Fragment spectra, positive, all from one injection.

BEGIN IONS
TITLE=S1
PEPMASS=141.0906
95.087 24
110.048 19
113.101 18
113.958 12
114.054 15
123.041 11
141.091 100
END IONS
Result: Tentative composition C8H13O2+. Retention 50 s.

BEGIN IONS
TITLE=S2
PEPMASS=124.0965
105.930 13
107.071 100 C4H11O3+ (loss of NH3)
END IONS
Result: Tentative composition C4H14NO3+. Retention 51 s.
Ranked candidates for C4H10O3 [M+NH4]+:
Diethylene glycol, OCCOCCO 0.13
other 0.87

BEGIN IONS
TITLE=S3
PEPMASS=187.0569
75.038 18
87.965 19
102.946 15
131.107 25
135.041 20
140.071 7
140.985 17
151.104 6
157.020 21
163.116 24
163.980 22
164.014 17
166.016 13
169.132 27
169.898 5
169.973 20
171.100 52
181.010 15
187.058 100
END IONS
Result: Tentative composition C6H12NaO5+. Another ion of the same compound would help confirm this. Much of the strong signal is not assigned to this ion. Retention 86 s.

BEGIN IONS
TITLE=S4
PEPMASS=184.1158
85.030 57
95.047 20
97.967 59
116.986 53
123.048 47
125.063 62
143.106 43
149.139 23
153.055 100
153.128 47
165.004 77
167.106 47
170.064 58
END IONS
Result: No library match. Formula: undetermined. Retention 154 s.

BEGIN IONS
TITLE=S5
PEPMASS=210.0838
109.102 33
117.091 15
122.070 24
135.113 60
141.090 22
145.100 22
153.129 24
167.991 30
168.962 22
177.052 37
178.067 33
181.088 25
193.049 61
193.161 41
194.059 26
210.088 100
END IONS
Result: Tentative composition C11H13O4+. The selected precursor is its M+1 isotope peak. Retention 186 s.

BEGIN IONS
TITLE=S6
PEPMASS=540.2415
132.044 10
137.056 13
141.165 10 C10H21+
151.039 12 C8H7O3+
163.074 42 C10H11O2+
167.066 14
177.087 100
181.048 50 C9H9O4+
181.094 14
189.091 12 C12H13O2+
199.050 16
205.124 13
207.102 10 C12H15O3+
207.897 12
221.116 83 C13H17O3+
302.962 14
314.147 11
331.151 45 C19H23O5+
332.166 18
343.102 15 C15H19O9+ (loss of C11H19NO2)
346.173 15 C12H28NO10+ (loss of C14H10O)
349.113 12 C14H21O10+ (loss of C12H17NO)
353.177 14
356.102 10
365.142 11 C15H25O10+ (loss of C11H13NO)
368.959 16
389.126 13
516.297 10
END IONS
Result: Tentative composition C26H38NO11+. Retention 186 s.

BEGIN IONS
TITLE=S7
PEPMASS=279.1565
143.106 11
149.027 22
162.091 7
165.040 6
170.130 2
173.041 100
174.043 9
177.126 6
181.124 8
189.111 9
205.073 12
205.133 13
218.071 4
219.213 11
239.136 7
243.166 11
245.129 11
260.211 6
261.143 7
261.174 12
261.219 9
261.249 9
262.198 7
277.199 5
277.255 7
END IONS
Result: Tentative composition C16H23O4+. The call may need more than this one scan. Much of the strong signal is not assigned to this ion. Retention 205 s.

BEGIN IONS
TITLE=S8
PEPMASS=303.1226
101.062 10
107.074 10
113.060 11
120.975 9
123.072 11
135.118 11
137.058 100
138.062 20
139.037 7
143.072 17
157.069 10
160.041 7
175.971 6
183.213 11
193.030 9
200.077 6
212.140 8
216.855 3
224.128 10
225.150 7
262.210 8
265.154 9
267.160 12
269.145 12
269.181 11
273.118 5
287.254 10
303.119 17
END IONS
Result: Tentative composition C17H19O5+. Retention 211 s.

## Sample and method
Mass spectrometer: maXis
Run type: blank
Project: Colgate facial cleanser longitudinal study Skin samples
Keywords: Facial cleanser, skin, temporal
Repository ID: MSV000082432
